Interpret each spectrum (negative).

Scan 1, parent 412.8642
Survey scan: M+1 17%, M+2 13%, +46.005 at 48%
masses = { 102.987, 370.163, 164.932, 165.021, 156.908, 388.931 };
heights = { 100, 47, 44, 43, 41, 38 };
Reads as inorganic or metal-containing ion. Retention time: 1.0 min. Energy setting: 60.

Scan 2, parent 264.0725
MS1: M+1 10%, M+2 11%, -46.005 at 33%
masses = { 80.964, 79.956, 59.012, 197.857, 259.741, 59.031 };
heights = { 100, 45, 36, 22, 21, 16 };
Best ion formula, uncertain: C9H14NO8-. Another ion of the same compound would help confirm this. Some main peaks are unassigned, so the spectrum may be mixed. Retention time: 1.4 min. Energy setting: 60.

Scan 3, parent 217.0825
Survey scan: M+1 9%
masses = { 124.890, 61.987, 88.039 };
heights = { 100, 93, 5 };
Reads as inorganic or metal-containing ion. Retention time: 1.5 min. Energy setting: 60.

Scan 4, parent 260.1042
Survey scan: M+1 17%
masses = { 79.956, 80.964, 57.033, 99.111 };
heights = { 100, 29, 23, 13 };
Best ion formula, uncertain: C13H14N3O3-. Some main peaks are unassigned, so the spectrum may be mixed. Retention time: 2.9 min. Energy setting: 60.

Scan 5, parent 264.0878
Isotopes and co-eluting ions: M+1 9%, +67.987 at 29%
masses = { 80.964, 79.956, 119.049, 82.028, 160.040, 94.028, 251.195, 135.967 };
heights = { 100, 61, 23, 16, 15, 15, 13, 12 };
Best ion formula, uncertain: C13H14NO5-. This spectrum alone may not be enough to confirm it. Some main peaks are unassigned, so the spectrum may be mixed. Retention time: 2.9 min. Energy setting: 60.

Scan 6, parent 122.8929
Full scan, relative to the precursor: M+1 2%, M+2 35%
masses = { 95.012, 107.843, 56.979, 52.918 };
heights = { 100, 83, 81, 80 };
Reads as inorganic or metal-containing ion. Retention time: 5.0 min. Energy setting: 60.

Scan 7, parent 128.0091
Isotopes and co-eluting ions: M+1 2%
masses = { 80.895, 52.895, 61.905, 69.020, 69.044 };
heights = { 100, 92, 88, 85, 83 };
Reads as inorganic or metal-containing ion. Retention time: 5.1 min. Energy setting: 60.

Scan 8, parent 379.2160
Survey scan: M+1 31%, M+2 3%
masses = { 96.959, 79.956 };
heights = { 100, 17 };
Best ion formula, uncertain: C18H35O6S-. Retention time: 5.5 min. Energy setting: 60.

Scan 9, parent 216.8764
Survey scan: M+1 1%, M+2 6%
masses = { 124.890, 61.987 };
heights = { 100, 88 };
Reads as inorganic or metal-containing ion. Retention time: 7.1 min. Energy setting: 60.

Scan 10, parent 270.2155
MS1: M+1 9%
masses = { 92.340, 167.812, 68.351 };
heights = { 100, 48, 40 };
Best ion formula, uncertain: C16H29O3-. What was isolated is the M+1 isotope of that ion. Retention time: 8.6 min. Energy setting: 60.

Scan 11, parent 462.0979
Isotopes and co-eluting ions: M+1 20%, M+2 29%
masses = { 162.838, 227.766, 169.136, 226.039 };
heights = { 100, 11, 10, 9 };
Reads as inorganic or metal-containing ion. Retention time: 8.8 min. Energy setting: 60.

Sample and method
Sample origin: Rattus norvegicus
MS platform: Thermo Q Exactive Orbitrap
Time: 2 weeks
Health: CCl4-induced liver fibrosis
Material: feces
Treatment: normal saline (CCl4 model control)
This injection: sample source: normal saline; chromatography: Reversed phase; ACQUITY UPLC HSS T3 (100 x 2.1mm, 1.8um)
Study: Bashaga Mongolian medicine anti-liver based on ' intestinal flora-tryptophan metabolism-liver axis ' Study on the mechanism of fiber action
